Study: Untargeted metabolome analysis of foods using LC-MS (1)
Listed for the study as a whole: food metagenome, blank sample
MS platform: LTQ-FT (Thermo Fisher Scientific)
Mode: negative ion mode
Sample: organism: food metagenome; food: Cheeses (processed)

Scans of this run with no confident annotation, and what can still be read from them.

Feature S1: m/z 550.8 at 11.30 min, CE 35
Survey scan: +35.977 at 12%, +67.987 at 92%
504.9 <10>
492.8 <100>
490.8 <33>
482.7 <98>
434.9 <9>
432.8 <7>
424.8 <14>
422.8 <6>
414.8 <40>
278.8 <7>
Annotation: Reads as inorganic or metal-containing ion.

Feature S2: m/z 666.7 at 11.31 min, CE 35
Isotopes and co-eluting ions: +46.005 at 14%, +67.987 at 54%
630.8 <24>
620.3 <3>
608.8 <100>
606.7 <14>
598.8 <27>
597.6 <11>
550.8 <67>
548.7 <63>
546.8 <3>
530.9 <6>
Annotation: Reads as inorganic or metal-containing ion.

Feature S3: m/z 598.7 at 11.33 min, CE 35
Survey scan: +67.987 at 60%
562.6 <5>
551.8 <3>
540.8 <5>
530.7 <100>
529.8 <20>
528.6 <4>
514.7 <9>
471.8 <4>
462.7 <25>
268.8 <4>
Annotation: Reads as inorganic or metal-containing ion.

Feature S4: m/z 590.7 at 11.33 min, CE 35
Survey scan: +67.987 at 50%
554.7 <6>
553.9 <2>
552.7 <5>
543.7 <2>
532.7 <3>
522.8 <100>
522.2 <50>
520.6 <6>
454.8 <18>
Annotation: Reads as inorganic or metal-containing ion.

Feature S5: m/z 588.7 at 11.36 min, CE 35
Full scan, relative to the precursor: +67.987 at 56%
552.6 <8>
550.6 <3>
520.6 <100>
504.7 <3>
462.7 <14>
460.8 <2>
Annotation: Reads as inorganic or metal-containing ion.

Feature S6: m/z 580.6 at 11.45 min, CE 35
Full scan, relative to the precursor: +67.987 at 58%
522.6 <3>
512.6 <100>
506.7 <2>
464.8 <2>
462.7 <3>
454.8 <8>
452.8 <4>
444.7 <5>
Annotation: Reads as inorganic or metal-containing ion.

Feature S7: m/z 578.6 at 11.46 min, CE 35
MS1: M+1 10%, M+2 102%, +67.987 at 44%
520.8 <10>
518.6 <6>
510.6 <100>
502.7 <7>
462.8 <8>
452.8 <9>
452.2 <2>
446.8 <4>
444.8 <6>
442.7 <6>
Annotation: Reads as inorganic or metal-containing ion.

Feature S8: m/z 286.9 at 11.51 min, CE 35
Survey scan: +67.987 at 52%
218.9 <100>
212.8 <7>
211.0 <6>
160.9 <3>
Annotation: Reads as inorganic or metal-containing ion.
